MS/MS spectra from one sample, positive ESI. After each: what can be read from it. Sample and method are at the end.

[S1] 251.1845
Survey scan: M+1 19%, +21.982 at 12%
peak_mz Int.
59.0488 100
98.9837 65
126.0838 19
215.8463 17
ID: Ion formula probably C12H27O5+. Much of the strong signal is not assigned to this ion. Elutes at 560 s. Energy setting: 35.

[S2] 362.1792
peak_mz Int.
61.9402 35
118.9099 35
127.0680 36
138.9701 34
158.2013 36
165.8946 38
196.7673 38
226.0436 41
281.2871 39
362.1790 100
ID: Ion formula probably C15H25N5NaO4+. This scan alone may not settle the call. Much of the strong signal is not assigned to this ion. Elutes at 561 s. Energy setting: 35.

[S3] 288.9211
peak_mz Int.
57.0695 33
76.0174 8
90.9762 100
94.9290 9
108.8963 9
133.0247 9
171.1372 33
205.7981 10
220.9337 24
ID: Unassigned. Elutes at 561 s. Energy setting: 35.

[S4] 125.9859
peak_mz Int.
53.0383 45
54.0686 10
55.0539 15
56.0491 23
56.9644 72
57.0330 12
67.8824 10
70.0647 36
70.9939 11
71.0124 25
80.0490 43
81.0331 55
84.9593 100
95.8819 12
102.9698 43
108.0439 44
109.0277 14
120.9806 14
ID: Not annotated. The spectrum may be mixed. Elutes at 561 s. Energy setting: 35.

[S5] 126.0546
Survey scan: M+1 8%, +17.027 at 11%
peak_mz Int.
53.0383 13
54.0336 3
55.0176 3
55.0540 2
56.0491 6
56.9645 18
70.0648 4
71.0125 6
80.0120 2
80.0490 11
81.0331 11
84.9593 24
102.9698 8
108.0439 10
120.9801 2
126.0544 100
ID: Composition C6H8NO2+; not identified further. Possibly formed in the source. Elutes at 561 s. Energy setting: 35.
Assigned peaks: 126.0544 = precursor | 108.0439 = C6H6NO+ (H2O lost) | 81.0331 = C5H5O+ (CH3NO lost) | 80.0490 = C5H6N+ (CH2O2 lost) | 80.0120 = C4H2NO+ (C2H6O lost) | 71.0125 = C3H3O2+ (C3H5N lost) | 70.0648 = C4H8N+ (C2O2 lost) | 56.0491 = C3H6N+ (C3H2O2 lost) | 55.0540 = C4H7+ (C2HNO2 lost) | 55.0176 = C3H3O+ (C3H5NO lost) | 54.0336 = C3H4N+ (C3H4O2 lost) | 53.0383 = C4H5+ (C2H3NO2 lost)

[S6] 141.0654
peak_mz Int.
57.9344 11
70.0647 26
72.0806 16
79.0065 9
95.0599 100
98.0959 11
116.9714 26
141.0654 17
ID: Ion C6H9N2O2+, likely [M+H]+ of C6H8N2O2; structure open. The spectrum may be mixed. Elutes at 561 s. Energy setting: 35.
Assigned peaks: 141.0654 = precursor | 95.0599 = C5H7N2+ (CH2O2 lost) | 70.0647 = C4H8N+ (C2HNO2 lost)
Possible structures for C6H8N2O2 [M+H]+ (probability): 1-cyanopyrrolidine-2-carboxylic acid, N#CN1CCCC1C(=O)O, p=6% | Methylimidazoleacetic acid, Cn1cnc(CC(=O)O)c1, p=4% | not listed, p=90%

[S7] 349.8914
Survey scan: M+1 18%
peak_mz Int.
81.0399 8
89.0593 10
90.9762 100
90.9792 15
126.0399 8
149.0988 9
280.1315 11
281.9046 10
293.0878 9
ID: Likely inorganic or metal-containing ion. This scan alone may not settle the call. Elutes at 562 s. Energy setting: 35.

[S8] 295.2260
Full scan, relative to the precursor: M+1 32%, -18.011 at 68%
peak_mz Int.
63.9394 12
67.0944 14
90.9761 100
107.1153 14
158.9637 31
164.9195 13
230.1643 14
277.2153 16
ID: Ion formula probably C18H31O3+. This scan alone may not settle the call. Much of the strong signal is not assigned to this ion. Elutes at 562 s. Energy setting: 35.

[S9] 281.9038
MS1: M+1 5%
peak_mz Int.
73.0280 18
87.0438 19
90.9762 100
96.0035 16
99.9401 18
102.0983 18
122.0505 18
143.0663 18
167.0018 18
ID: Unassigned. Elutes at 562 s. Energy setting: 35.

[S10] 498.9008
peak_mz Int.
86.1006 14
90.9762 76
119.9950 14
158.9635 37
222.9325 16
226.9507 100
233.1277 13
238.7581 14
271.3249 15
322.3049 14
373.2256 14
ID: Reads as salt cluster ion (C7H3O10F6Na6+). Elutes at 562 s. Energy setting: 35.

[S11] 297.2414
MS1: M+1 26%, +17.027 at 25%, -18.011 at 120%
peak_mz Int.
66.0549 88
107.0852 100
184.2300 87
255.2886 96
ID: Composition C18H33O3+; not identified further. Much of the strong signal is not assigned to this ion. Elutes at 563 s. Energy setting: 35.

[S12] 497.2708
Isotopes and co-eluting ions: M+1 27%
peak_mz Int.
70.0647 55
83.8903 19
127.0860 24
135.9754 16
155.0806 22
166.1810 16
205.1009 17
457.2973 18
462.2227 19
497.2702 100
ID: Ion C22H37N6O7+, likely [M+H]+ of C22H36N6O7; structure open. This scan alone may not settle the call. Elutes at 563 s. Energy setting: 35.
Assigned peaks: 497.2702 = precursor | 205.1009 = C16H13+ | 155.0806 = C7H11N2O2+ | 127.0860 = C6H11N2O+ | 70.0647 = C4H8N+

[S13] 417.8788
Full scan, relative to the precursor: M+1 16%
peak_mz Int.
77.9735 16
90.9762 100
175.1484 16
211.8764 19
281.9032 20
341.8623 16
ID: Likely inorganic or metal-containing ion. Elutes at 564 s. Energy setting: 35.

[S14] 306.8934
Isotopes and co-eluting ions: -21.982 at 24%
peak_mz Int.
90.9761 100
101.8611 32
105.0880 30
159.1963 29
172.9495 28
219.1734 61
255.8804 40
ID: Likely inorganic or metal-containing ion. This scan alone may not settle the call. Elutes at 564 s. Energy setting: 35.

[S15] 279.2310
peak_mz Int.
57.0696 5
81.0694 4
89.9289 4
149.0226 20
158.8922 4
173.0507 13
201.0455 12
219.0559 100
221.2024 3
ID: Composition C18H31O2+; not identified further. This ion alone may not settle the call. The spectrum may be mixed. Elutes at 564 s. Energy setting: 35.

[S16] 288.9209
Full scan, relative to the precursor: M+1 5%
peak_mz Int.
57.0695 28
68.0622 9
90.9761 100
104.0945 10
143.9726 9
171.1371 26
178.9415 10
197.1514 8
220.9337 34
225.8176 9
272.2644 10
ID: Unassigned. Elutes at 564 s. Energy setting: 35.

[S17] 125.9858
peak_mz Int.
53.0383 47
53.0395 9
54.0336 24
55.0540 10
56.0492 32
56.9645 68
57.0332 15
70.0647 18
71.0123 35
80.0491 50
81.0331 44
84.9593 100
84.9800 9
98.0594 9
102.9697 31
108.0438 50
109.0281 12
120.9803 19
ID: Not annotated. The spectrum may be mixed. Elutes at 564 s. Energy setting: 35.

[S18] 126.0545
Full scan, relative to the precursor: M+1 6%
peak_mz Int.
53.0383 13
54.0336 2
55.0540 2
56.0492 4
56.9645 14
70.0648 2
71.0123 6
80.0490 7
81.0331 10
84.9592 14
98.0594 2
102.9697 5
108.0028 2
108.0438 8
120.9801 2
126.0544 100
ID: Ion C6H8NO2+, likely [M+H]+ of C6H7NO2; structure open. Elutes at 565 s. Energy setting: 35.
Assigned peaks: 126.0544 = precursor | 108.0438 = C6H6NO+ (H2O lost) | 98.0594 = C5H8NO+ (CO lost) | 81.0331 = C5H5O+ (CH3NO lost) | 80.0490 = C5H6N+ (CH2O2 lost) | 71.0123 = C3H3O2+ (C3H5N lost) | 70.0648 = C4H8N+ (C2O2 lost) | 56.0492 = C3H6N+ (C3H2O2 lost) | 55.0540 = C4H7+ (C2HNO2 lost) | 54.0336 = C3H4N+ (C3H4O2 lost) | 53.0383 = C4H5+ (C2H3NO2 lost)
Possible structures for C6H7NO2 [M+H]+ (probability): 7-methyl-4H-1,4-oxazepin-5-one, CC1=CC(=O)NC=CO1, p=9% | 2-methyl-4H-1,4-oxazepin-5-one, CC1=CNC(=O)C=CO1, p=6% | Cc1occc(=O)c1N (in silico), p=4% | 2-methyl-1,4-oxazepin-6-ol, CC1=CN=CC(O)=CO1, p=3% | Cc1c(N)occc1=O (in silico), p=3% | not listed, p=75%

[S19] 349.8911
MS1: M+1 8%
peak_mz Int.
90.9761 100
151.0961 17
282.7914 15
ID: Likely inorganic or metal-containing ion. This scan alone may not settle the call. Elutes at 565 s. Energy setting: 35.

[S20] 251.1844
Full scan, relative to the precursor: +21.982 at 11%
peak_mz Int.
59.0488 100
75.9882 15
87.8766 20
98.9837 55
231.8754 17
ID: Ion formula probably C12H27O5+. This scan alone may not settle the call. Much of the strong signal is not assigned to this ion. Elutes at 565 s. Energy setting: 35.

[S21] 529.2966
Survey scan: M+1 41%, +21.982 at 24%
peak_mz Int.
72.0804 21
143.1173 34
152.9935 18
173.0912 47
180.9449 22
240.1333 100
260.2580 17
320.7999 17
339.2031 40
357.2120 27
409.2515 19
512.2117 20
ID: Ion C23H41N6O8+, likely [M+H]+ of C23H40N6O8; structure open. Elutes at 566 s. Energy setting: 35.
Assigned peaks: 409.2515 = C18H37N2O8+ | 357.2120 = C16H29N4O5+ | 339.2031 = C18H29NO5+• | 260.2580 = C15H34NO2+ | 240.1333 = C11H18N3O3+ | 173.0912 = C7H13N2O3+ | 143.1173 = C7H15N2O+ | 72.0804 = C4H10N+

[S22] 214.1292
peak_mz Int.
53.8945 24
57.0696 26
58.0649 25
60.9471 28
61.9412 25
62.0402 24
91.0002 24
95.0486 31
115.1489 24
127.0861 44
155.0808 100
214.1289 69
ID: Ion C8H16N5O2+, likely [M+H]+ of C8H15N5O2; structure open. This scan alone may not settle the call. The spectrum may be mixed. Elutes at 566 s. Energy setting: 35.
Assigned peaks: 214.1289 = precursor | 155.0808 = C7H11N2O2+ (CH5N3 lost) | 127.0861 = C6H11N2O+ (C2H5N3O lost) | 58.0649 = C3H8N+ | 57.0696 = C4H9+
Possible structures for C8H15N5O2 [M+H]+ (probability): 2-[3-[(2S)-3,6-dioxopiperazin-2-yl]propyl]guanidine, NC(N)=NCCCC1NC(=O)CNC1=O, p=43% | not listed, p=57%

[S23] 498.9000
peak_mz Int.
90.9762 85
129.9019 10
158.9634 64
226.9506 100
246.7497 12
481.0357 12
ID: Reads as salt cluster ion (C7H3O10F6Na6+). Elutes at 566 s. Energy setting: 35.

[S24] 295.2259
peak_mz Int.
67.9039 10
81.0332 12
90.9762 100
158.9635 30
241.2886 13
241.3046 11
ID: Ion formula probably C18H31O3+. This scan alone may not settle the call. Much of the strong signal is not assigned to this ion. The spectrum may be mixed. Elutes at 566 s. Energy setting: 35.

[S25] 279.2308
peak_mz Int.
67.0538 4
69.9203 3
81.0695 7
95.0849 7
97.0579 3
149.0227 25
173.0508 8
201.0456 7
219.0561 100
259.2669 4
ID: Ion formula probably C18H31O2+. This ion alone may not settle the call. The spectrum may be mixed. Elutes at 567 s. Energy setting: 35.

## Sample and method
Source: Homo sapiens
Acquired on: Obitrap ID-X Tribrid
Study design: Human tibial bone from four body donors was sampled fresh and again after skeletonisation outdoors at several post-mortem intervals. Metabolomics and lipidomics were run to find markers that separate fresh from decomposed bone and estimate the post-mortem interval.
Sample metadata: time: 872 days post-mortem; clinical group: deceased body donor; material: tibial bone; decomposition stage: Skeletonised; method: HILIC, positive ESI, metabolomics
Data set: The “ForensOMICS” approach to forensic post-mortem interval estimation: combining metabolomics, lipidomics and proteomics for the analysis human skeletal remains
